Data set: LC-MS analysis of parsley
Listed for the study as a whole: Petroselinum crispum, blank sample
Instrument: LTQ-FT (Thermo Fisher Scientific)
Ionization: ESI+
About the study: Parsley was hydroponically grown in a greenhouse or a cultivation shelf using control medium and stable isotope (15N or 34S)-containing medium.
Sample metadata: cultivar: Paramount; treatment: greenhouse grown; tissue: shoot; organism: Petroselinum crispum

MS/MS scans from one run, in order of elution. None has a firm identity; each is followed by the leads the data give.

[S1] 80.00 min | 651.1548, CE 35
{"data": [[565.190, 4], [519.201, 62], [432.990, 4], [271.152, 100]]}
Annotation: Ion formula C29H31O17+; adduct and structure open. This scan alone may not settle the call.

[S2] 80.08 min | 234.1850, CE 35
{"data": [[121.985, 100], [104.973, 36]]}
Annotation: Ion formula C15H24NO+; adduct and structure open. This scan alone may not settle the call. Some main peaks are unassigned, so the spectrum may be mixed.

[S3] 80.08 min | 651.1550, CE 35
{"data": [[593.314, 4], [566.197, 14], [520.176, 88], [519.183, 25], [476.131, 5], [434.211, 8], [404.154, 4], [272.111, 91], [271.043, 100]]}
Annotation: Ion formula C29H31O17+; adduct and structure open. This scan alone may not settle the call.

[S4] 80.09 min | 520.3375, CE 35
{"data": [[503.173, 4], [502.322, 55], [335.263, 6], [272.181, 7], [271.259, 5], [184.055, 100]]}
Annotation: Ion formula probably C26H51NO7P+. This scan alone may not settle the call. Some main peaks are unassigned, so the spectrum may be mixed.

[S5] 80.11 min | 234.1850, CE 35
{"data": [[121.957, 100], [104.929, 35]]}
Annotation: Ion formula C15H24NO+; adduct and structure open. This scan alone may not settle the call. Some main peaks are unassigned, so the spectrum may be mixed.

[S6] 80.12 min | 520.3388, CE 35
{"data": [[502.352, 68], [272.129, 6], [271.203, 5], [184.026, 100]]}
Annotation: Ion formula probably C26H51NO7P+. This scan alone may not settle the call.

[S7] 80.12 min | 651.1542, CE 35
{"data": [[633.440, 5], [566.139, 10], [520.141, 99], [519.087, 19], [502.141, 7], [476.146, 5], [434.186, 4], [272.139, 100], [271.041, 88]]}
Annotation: Ion formula C29H31O17+; adduct and structure open. This scan alone may not settle the call.

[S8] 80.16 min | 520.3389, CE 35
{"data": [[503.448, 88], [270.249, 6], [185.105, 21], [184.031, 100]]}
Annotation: Ion formula probably C26H51NO7P+. This scan alone may not settle the call. Confidence 0.88.

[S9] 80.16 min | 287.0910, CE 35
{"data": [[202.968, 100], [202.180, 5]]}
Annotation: Ion formula C16H15O5+; adduct and structure open. This scan alone may not settle the call. Some main peaks are unassigned, so the spectrum may be mixed.

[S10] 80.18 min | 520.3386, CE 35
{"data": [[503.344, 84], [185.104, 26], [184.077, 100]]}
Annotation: Ion formula probably C26H51NO7P+.

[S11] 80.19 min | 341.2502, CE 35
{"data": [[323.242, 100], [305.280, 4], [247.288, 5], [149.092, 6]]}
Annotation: Ion formula probably C20H37O2S+. This scan alone may not settle the call.

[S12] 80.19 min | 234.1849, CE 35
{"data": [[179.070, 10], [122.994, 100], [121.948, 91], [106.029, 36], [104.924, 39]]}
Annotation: Ion formula probably C15H24NO+. Some main peaks are unassigned, so the spectrum may be mixed.

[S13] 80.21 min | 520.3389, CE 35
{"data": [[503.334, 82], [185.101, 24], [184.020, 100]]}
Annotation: Ion formula probably C26H51NO7P+. This scan alone may not settle the call. Some main peaks are unassigned, so the spectrum may be mixed.

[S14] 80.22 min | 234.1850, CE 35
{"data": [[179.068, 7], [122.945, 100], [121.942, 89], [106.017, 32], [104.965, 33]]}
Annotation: Ion formula probably C15H24NO+. Some main peaks are unassigned, so the spectrum may be mixed.

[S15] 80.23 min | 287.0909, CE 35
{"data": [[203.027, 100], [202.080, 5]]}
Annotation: Ion formula probably C16H15O5+. This scan alone may not settle the call. Some main peaks are unassigned, so the spectrum may be mixed.

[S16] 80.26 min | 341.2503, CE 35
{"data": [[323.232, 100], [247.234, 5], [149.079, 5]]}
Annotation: Ion formula probably C20H37O2S+. This scan alone may not settle the call. Some main peaks are unassigned, so the spectrum may be mixed.

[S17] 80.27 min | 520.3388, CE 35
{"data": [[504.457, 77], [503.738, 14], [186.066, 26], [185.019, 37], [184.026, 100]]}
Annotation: Ion formula C26H51NO7P+; adduct and structure open. This scan alone may not settle the call. Some main peaks are unassigned, so the spectrum may be mixed.

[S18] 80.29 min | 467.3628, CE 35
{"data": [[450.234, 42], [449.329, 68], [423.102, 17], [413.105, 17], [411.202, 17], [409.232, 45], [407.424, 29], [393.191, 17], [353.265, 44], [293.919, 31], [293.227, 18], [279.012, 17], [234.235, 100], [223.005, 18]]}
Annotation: Ion formula probably C30H47N2O2+. This scan alone may not settle the call. Some main peaks are unassigned, so the spectrum may be mixed.

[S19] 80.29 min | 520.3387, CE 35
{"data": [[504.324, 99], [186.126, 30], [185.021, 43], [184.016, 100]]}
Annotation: A weak lead: LPC 18:2, C26H50NO7P, [M+H]+. This scan alone may not settle the call. Confidence 0.67.
Peak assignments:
  184.016 C7H7NO3P+

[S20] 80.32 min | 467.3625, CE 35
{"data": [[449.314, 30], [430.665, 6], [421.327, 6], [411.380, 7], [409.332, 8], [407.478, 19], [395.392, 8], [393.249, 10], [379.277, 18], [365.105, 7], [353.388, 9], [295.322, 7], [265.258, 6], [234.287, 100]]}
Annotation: Ion formula probably C30H47N2O2+. This scan alone may not settle the call. Some main peaks are unassigned, so the spectrum may be mixed.

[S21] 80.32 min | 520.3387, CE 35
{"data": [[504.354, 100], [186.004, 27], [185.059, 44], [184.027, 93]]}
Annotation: Ion formula C26H51NO7P+; adduct and structure open. This scan alone may not settle the call.

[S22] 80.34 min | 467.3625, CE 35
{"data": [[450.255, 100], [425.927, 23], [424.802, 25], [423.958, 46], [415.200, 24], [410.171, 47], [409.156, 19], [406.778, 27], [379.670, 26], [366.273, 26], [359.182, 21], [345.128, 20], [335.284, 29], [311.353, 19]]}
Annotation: Ion formula probably C30H47N2O2+. This scan alone may not settle the call. Some main peaks are unassigned, so the spectrum may be mixed.

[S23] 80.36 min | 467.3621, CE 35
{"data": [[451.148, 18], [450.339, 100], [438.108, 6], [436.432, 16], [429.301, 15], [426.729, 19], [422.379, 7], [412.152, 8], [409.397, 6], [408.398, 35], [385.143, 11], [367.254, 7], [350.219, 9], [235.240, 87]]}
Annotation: Ion formula probably C30H47N2O2+. This scan alone may not settle the call. Some main peaks are unassigned, so the spectrum may be mixed.

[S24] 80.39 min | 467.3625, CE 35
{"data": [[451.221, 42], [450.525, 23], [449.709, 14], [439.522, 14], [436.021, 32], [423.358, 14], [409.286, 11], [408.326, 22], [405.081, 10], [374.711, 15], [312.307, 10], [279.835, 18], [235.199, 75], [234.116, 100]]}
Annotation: Ion formula probably C30H47N2O2+. This scan alone may not settle the call. Some main peaks are unassigned, so the spectrum may be mixed.

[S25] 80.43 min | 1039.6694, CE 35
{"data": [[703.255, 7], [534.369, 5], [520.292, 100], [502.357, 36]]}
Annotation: Ion formula probably C52H101N2O14P2+. Another ion of the same compound would help confirm this. Some main peaks are unassigned, so the spectrum may be mixed.

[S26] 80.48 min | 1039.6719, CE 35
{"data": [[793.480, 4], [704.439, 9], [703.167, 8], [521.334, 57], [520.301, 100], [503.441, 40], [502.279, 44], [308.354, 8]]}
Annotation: Ion formula probably C52H101N2O14P2+. Another ion of the same compound would help confirm this. Some main peaks are unassigned, so the spectrum may be mixed.

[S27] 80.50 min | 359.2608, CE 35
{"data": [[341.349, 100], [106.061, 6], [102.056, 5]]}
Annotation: Ion formula probably C20H39O3S+. Another ion of the same compound would help confirm this. Some main peaks are unassigned, so the spectrum may be mixed. The spectrum may be mixed.

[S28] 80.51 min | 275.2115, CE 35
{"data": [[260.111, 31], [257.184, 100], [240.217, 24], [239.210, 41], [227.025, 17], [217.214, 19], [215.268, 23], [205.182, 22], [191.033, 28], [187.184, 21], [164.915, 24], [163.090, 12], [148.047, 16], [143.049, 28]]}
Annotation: Ion formula probably C17H27N2O+. Another ion of the same compound would help confirm this. Some main peaks are unassigned, so the spectrum may be mixed.

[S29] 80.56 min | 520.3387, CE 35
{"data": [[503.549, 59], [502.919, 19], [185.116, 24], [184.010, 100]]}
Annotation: Ion formula C26H51NO7P+; adduct and structure open. This scan alone may not settle the call. Some main peaks are unassigned, so the spectrum may be mixed.
